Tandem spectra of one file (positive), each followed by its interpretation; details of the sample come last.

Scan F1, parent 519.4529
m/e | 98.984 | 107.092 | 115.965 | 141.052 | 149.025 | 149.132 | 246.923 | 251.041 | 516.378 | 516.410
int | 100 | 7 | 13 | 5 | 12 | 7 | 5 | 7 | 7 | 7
ion | H4O4P+ | - | - | - | - | C11H17+ | - | - | - | -
Result: Tentative composition C30H64O4P+. Class: Organic phosphoric acids and derivatives. (p = 0.80). Elutes at 10.2 min.
Chance of each structure for C30H63O4P [M+H]+: tris-decyl phosphate, CCCCCCCCCCOP(=O)(OCCCCCCCCCC)OCCCCCCCCCC (0.20); dipentadecyl hydrogen phosphate, CCCCCCCCCCCCCCCOP(=O)(O)OCCCCCCCCCCCCCCC (0.04); other (0.76)

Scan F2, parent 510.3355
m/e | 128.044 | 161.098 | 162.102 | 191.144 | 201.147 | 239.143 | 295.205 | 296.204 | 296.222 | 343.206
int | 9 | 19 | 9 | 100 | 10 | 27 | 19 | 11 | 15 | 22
ion | - | - | - | C13H19O+ | - | C17H19O+ | C21H27O+ | C20H26NO+ | - | C25H27O+
Result: Tentative composition C35H44NO2+. A better scan would help confirm this. (p = 0.67). Elutes at 7.4 min.

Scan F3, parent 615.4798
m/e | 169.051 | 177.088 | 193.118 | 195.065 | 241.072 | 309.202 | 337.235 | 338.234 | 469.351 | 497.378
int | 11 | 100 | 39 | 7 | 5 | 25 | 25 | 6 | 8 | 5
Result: No confident formula. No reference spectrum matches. Elutes at 9.2 min.

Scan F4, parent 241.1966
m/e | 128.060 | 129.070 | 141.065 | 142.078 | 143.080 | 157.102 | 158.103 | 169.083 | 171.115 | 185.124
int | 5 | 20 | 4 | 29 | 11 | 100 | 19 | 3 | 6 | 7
ion | - | C10H9+ | - | C11H10+• | - | C12H13+ loss of C6H12 | - | - | - | -
Result: Tentative composition C18H25+. Possibly formed in the source. (p = 0.85). Elutes at 6.7 min.

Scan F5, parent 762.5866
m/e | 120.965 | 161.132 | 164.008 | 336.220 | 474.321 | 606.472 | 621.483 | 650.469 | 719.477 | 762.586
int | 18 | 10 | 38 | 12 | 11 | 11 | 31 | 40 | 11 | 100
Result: By mass alone: 161.132 C12H17+. No confident formula. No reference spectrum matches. Elutes at 10.7 min.

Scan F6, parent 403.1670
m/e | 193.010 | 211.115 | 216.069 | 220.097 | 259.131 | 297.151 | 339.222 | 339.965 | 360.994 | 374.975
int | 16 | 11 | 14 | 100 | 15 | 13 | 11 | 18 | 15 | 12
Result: Tentative formulas, best first: C21H27N2O4S+ 0.16. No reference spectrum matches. Elutes at 2.7 min.

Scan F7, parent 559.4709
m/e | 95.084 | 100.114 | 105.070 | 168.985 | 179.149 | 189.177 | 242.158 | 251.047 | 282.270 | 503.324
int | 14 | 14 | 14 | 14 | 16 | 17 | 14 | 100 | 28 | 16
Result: Tentative composition C36H63O4+. A better scan would help confirm this. Some main peaks are unassigned, so the spectrum may be mixed. Elutes at 9.0 min.

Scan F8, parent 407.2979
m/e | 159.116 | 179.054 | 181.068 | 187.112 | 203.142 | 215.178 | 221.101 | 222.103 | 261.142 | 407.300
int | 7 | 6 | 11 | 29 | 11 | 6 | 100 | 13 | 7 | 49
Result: Tentative formulas, best first: C25H43O2S+ 0.68. If C25H43O2S+: peaks explained: 221.101 C13H17OS+, 215.178 C16H23+, 203.142 C14H19O+, 187.112 C13H15O+, 181.068 C10H13OS+, 179.054 C10H11OS+. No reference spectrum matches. Elutes at 8.9 min.

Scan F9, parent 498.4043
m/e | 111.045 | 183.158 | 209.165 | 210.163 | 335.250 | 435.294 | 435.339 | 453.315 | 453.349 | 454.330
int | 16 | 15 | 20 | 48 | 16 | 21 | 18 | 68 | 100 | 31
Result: Neutral losses: C2H7N to 453.349. By mass alone: 111.045 C6H7O2+. No confident formula. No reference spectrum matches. Elutes at 3.2 min.

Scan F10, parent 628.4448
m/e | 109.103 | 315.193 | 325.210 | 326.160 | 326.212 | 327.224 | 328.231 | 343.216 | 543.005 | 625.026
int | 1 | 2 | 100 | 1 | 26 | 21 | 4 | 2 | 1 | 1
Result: Tentative formulas, best first: C31H68NO7P2+ 0.19. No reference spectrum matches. Elutes at 7.2 min.

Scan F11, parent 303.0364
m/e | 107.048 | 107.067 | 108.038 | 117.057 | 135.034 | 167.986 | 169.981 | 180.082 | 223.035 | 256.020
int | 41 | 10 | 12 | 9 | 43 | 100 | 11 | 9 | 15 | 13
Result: Tentative formulas, best first: C10H11F3KN2O3+ 0.10. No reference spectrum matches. Elutes at 5.2 min.

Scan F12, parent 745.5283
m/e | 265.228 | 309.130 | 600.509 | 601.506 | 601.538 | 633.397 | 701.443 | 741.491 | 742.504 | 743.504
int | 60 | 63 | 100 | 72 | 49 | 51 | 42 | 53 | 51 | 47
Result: No confident formula. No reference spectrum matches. Elutes at 9.7 min.

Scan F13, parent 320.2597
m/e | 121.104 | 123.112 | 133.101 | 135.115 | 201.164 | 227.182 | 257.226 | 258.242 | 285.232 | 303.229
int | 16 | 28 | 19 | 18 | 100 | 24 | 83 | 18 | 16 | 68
ion | - | - | C10H13+ | - | C15H21+ | - | C19H29+ loss of CH5NO2 | - | - | -
Result: C20H34NO2+; most likely C20H30O2 as [M+NH4]+. No structure assigned. (p = 0.73). Elutes at 7.2 min.

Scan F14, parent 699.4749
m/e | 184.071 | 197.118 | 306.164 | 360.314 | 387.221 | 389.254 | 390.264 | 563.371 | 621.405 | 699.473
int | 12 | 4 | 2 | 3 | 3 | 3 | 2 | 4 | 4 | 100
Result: No confident formula. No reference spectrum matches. Elutes at 8.3 min.

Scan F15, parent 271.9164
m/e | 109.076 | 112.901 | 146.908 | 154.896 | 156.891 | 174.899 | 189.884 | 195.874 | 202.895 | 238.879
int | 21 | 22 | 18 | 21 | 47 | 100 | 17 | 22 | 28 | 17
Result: No confident formula. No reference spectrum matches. Elutes at 12.6 min.

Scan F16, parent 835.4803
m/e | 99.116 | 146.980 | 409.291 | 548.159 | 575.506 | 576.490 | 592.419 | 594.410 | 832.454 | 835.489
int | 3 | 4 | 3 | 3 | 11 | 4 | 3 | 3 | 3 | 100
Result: By mass alone: 99.116 C7H15+. No confident formula. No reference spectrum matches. Elutes at 8.1 min.

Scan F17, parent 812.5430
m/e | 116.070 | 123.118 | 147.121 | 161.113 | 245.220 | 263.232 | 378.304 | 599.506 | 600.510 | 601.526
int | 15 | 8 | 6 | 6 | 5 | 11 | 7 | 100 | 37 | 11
ion | - | C9H15+ | - | - | - | - | C23H40NO3+ | C39H67O4+ | - | -
Result: Tentative composition C44H79NO10P+. Class: Glycerophospholipids. (p = 0.86). Elutes at 9.3 min.

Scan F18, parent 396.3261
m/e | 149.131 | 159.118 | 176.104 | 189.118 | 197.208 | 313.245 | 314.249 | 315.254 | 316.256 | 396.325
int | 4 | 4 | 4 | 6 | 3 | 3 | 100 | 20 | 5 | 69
ion | - | - | - | - | - | - | C21H32NO+ loss of C6H10 | - | - | C27H42NO+ precursor
Result: Tentative composition C27H42NO+. (p = 0.84). Elutes at 8.8 min.

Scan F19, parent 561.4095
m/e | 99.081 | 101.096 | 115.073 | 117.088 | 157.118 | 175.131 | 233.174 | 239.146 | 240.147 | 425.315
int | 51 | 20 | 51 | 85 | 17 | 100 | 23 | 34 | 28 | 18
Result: No confident formula. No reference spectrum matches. Elutes at 7.5 min.

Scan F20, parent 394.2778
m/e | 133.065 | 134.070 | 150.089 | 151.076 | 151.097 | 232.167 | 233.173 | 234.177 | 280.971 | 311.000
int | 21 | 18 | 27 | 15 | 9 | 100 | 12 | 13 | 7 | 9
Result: Tentative formulas, best first: C19H40NO7+ 0.14. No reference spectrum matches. Elutes at 4.8 min.

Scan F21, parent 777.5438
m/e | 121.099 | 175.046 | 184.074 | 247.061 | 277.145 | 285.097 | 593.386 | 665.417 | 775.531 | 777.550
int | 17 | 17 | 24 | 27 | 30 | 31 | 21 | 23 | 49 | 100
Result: No confident formula. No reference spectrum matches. Elutes at 9.8 min.

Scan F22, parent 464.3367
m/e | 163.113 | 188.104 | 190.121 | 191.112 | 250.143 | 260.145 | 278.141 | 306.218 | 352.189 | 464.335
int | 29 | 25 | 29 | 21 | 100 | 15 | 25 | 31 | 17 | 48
ion | C11H15O+ | - | - | - | C14H20NO3+ | - | C15H20NO4+ | C19H30O3+• | - | C27H46NO5+ precursor
Result: Tentative composition C27H46NO5+. (p = 0.59). Elutes at 8.0 min.

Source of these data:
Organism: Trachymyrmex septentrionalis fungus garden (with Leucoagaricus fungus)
MS platform: maXis
Extract: dichloromethane-methanol 2:1
Method: UPLC C18 reversed phase, maXis Q-TOF, ESI positive
Health: healthy
Setting: Georgia (colony collection site)
Latitude and longitude as deposited: 33.08 N, 81.77 W
Material: fungus garden
Study: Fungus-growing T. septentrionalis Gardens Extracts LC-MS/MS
